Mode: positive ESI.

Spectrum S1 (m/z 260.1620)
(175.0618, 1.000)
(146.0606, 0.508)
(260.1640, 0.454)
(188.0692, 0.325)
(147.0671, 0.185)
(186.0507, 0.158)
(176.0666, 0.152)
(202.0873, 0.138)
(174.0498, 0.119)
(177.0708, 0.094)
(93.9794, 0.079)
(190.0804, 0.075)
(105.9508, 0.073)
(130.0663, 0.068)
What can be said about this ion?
Ion C16H22NO2+, likely [M+H]+ of C16H21NO2; structure open. A better scan would help confirm this. Retention time: 439 s.
Peak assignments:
  146.0606 = C9H8NO+
  147.0671 = C9H9NO+•
  260.1640 = C16H22NO2+ (precursor)
Possible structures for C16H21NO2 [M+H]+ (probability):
  2-heptyl-3-hydroxy-4(1H)-Quinolone, CCCCCCCc1nc2ccccc2c(O)c1O 15%
  not listed 85%

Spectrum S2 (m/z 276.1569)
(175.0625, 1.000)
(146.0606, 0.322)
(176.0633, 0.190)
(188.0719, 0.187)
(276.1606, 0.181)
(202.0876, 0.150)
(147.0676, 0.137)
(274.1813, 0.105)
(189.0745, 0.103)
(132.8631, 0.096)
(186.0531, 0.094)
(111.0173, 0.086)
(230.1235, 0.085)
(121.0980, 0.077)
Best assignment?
Tentative composition C16H22NO3+. Retention time: 439 s.
Peak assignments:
  146.0606 = C9H8NO+
  147.0676 = C9H9NO+•
  276.1606 = C16H22NO3+ (precursor)
Possible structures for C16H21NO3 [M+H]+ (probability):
  3-hydroxy-2-(7-hydroxyheptyl)-1H-quinolin-4-one, OCCCCCCCc1nc2ccccc2c(O)c1O (in silico) 10%
  not listed 90%

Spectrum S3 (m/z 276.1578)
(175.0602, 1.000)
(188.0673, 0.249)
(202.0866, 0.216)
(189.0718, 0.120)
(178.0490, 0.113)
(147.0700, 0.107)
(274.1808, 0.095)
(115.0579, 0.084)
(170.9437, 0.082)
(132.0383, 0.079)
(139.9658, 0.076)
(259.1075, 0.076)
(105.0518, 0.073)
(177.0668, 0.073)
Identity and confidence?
Tentative composition C16H22NO3+. Much of the strong signal is not assigned to this ion. Retention time: 443 s.

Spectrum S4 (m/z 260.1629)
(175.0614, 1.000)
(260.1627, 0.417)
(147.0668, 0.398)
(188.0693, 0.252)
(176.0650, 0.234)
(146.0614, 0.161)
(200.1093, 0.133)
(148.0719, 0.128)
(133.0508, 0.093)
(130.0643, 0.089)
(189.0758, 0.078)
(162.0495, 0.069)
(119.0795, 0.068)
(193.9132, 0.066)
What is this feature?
Tentative composition C16H22NO2+. Retention time: 444 s.

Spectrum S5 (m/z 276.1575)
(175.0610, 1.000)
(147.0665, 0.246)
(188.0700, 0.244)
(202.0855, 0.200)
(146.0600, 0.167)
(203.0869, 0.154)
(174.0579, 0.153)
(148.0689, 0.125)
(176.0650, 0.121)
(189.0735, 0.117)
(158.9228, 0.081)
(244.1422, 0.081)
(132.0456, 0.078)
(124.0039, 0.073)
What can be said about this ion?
Tentative composition C16H22NO3+. Much of the strong signal is not assigned to this ion. Retention time: 445 s.

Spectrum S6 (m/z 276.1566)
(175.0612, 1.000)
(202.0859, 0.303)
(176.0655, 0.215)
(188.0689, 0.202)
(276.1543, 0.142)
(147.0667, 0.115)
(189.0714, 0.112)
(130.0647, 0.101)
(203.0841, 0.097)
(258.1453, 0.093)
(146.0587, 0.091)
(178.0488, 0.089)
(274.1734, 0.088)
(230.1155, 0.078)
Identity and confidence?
Tentative composition C16H22NO3+. Retention time: 446 s.

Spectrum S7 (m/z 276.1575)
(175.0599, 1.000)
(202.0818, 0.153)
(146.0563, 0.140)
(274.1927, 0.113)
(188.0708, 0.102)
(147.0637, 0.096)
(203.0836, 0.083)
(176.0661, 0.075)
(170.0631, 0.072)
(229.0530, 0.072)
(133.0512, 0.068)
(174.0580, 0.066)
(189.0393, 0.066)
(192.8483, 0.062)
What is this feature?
Tentative composition C16H22NO3+. Much of the strong signal is not assigned to this ion. Retention time: 449 s.

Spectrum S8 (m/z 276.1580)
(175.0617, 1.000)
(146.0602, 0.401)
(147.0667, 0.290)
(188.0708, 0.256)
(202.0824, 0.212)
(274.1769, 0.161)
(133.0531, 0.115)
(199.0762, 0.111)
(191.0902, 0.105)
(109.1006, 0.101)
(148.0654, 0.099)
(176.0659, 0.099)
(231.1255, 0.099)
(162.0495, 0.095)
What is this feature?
Tentative composition C16H22NO3+. Retention time: 450 s.

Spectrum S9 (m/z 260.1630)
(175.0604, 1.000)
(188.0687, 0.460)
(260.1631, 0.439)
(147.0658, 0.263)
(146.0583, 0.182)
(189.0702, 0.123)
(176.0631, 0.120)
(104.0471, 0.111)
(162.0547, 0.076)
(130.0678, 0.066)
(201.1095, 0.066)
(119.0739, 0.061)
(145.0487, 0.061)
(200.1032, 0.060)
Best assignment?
Tentative composition C16H22NO2+. Much of the strong signal is not assigned to this ion. Retention time: 451 s.

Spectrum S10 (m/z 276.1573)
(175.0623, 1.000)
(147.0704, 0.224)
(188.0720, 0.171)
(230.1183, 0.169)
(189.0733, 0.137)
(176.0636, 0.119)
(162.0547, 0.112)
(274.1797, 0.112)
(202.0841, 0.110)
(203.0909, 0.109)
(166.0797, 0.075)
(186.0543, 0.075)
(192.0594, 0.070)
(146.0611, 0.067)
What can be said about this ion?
Tentative composition C16H22NO3+. Retention time: 452 s.
Peak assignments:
  162.0547 = C9H8NO2+
  230.1183 = C14H16NO2+

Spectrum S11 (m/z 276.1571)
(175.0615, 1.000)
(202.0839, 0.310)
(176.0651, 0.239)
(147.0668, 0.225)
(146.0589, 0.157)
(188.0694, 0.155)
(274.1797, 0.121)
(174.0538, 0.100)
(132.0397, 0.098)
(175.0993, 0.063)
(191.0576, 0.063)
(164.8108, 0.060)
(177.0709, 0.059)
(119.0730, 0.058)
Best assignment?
Tentative composition C16H22NO3+. Retention time: 453 s.

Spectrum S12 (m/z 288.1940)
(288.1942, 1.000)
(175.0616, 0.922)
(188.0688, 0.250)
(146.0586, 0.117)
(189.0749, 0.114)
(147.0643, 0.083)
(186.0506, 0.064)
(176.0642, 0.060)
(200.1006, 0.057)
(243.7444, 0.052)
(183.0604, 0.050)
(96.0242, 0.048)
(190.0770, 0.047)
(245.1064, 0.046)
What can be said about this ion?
Tentative composition C18H26NO2+. A better scan would help confirm this. Retention time: 454 s.

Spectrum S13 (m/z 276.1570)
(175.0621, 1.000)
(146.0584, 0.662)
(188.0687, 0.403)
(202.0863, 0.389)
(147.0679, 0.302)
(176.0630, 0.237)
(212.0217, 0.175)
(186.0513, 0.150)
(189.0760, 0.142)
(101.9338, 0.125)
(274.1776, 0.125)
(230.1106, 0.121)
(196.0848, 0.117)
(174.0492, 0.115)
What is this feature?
Tentative composition C16H22NO3+. Retention time: 456 s.

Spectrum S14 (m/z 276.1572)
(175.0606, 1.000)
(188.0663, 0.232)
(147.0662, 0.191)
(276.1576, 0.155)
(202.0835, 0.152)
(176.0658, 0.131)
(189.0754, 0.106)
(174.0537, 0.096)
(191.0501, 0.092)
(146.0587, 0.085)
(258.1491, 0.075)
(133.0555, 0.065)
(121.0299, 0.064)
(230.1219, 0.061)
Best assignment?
Tentative composition C16H22NO3+. Much of the strong signal is not assigned to this ion. Retention time: 457 s.

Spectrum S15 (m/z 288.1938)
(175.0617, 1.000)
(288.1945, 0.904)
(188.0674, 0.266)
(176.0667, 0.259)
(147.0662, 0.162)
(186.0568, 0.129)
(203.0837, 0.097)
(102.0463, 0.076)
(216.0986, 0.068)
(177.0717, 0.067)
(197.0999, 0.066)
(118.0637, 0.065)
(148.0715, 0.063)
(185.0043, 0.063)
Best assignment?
Tentative composition C18H26NO2+. Retention time: 459 s.

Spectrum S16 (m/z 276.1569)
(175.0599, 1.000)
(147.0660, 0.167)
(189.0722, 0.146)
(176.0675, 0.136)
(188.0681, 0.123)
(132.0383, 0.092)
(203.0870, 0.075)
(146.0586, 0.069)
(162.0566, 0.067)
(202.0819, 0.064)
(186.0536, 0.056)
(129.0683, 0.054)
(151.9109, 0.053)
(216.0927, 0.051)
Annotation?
Tentative composition C16H22NO3+. Much of the strong signal is not assigned to this ion. Retention time: 460 s.

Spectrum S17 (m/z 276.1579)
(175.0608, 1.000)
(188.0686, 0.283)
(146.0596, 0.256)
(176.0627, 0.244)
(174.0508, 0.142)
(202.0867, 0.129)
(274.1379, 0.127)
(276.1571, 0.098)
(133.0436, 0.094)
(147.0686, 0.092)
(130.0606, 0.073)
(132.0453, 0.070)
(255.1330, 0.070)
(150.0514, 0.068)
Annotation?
Tentative composition C16H22NO3+. Much of the strong signal is not assigned to this ion. Retention time: 462 s.

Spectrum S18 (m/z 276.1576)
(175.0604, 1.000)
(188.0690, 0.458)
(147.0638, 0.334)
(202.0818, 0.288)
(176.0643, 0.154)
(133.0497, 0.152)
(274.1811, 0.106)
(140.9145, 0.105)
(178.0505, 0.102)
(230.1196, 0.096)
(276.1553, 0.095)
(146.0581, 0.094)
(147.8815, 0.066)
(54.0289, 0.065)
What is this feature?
Tentative composition C16H22NO3+. Much of the strong signal is not assigned to this ion. Retention time: 463 s.

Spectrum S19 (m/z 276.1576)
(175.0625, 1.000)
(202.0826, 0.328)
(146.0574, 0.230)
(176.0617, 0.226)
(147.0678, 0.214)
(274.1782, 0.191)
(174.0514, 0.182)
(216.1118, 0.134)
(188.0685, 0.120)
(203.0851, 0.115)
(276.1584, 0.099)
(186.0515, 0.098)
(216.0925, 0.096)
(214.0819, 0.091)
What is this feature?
Tentative composition C16H22NO3+. Retention time: 466 s.
Peak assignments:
  147.0678 = C9H9NO+•
  176.0617 = C14H8+•
  276.1584 = C16H22NO3+ (precursor)
Possible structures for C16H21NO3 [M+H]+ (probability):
  3-hydroxy-2-(7-hydroxyheptyl)-1H-quinolin-4-one, OCCCCCCCc1nc2ccccc2c(O)c1O (in silico) 11%
  not listed 89%

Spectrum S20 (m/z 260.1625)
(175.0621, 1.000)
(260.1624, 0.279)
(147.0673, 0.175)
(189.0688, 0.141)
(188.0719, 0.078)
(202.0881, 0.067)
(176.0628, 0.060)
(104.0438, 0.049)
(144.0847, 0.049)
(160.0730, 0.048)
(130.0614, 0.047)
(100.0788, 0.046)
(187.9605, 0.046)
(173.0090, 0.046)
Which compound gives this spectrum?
Tentatively 2-heptyl-3-hydroxy-4(1H)-Quinolone, CCCCCCCc1nc2ccccc2c(O)c1O or a related isomer (C16H21NO2, [M+H]+). Likely class: Quinolines and derivatives. Retention time: 468 s.
Peak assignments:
  147.0673 = C9H9NO+•
  260.1624 = C16H22NO2+ (precursor)
Possible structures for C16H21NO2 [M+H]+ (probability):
  2-heptyl-3-hydroxy-4(1H)-Quinolone, CCCCCCCc1nc2ccccc2c(O)c1O 39%
  not listed 61%

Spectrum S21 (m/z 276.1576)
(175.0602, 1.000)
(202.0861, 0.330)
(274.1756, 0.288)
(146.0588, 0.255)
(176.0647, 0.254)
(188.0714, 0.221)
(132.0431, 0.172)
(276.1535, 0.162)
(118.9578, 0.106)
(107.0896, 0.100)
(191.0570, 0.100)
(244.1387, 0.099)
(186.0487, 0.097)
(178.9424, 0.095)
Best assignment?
Tentative composition C16H22NO3+. Much of the strong signal is not assigned to this ion. Retention time: 468 s.

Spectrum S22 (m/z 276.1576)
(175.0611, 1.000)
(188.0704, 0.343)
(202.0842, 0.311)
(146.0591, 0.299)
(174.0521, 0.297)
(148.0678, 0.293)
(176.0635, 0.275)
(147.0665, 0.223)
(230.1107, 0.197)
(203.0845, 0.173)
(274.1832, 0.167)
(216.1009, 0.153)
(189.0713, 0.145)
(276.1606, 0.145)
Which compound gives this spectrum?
Tentative composition C16H22NO3+. Retention time: 470 s.

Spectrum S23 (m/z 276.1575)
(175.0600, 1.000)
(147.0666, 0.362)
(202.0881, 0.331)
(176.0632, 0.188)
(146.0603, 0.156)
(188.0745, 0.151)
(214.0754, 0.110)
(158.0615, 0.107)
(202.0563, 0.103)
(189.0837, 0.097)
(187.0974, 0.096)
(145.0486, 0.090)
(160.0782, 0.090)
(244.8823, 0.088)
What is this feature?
Tentative composition C16H22NO3+. Retention time: 471 s.

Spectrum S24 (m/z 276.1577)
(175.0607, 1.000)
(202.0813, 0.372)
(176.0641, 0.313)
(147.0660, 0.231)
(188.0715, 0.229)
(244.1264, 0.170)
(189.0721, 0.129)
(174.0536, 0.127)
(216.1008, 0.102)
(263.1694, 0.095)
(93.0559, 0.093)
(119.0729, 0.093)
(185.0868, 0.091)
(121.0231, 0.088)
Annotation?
Tentative composition C16H22NO3+. Much of the strong signal is not assigned to this ion. Retention time: 473 s.

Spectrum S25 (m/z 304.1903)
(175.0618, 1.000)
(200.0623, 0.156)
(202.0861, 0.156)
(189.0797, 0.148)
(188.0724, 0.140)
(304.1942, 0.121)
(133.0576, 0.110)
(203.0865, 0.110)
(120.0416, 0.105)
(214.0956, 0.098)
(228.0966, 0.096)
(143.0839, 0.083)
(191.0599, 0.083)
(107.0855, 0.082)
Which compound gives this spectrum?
Tentative composition C18H26NO3+. Retention time: 473 s.
Peak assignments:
  107.0855 = C8H11+
  202.0861 = C12H12NO2+
  304.1942 = C18H26NO3+ (precursor)

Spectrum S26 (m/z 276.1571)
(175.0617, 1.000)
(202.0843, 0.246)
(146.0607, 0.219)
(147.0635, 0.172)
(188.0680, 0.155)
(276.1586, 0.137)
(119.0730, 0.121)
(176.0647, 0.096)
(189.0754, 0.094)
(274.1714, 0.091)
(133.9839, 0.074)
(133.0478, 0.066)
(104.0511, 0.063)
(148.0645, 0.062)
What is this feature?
Tentative composition C16H22NO3+. Retention time: 474 s.

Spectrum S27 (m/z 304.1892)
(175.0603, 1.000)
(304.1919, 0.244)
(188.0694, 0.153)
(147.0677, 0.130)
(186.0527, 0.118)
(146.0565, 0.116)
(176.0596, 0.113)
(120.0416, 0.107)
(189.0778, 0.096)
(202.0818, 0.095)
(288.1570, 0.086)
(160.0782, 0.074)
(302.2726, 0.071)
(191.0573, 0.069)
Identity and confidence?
Tentative composition C18H26NO3+. Much of the strong signal is not assigned to this ion. Retention time: 474 s.

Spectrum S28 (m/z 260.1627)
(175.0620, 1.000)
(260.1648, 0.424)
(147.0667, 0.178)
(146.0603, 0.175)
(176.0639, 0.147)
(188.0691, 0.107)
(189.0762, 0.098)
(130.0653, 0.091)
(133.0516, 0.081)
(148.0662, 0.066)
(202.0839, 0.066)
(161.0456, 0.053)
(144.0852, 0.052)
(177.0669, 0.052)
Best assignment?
Tentatively 2-heptyl-3-hydroxy-4(1H)-Quinolone, CCCCCCCc1nc2ccccc2c(O)c1O or a related isomer (C16H21NO2, [M+H]+). Likely class: Quinolines and derivatives. Retention time: 475 s.
Peak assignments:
  130.0653 = C9H8N+
  146.0603 = C9H8NO+
  260.1648 = C16H22NO2+ (precursor)
Possible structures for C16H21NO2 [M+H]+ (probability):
  2-heptyl-3-hydroxy-4(1H)-Quinolone, CCCCCCCc1nc2ccccc2c(O)c1O 40%
  not listed 60%

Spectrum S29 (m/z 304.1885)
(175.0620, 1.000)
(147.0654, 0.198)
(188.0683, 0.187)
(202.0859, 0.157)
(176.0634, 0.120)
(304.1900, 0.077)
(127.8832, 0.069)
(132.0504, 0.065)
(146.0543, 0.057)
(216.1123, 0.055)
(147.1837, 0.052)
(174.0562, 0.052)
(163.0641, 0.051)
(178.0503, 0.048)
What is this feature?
Tentative composition C18H26NO3+. Retention time: 476 s.
Peak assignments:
  178.0503 = C9H8NO3+
  202.0859 = C12H12NO2+

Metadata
Source given for the study: Bacteria
Acquired on: maXis
Health: cystic fibrosis
Material: bacterial culture
Medium: ISP2
Method: maXis LC-MS/MS
Project: CF sputum bacterial isolates
Keywords: Cystic Fibrosis isolates
Repository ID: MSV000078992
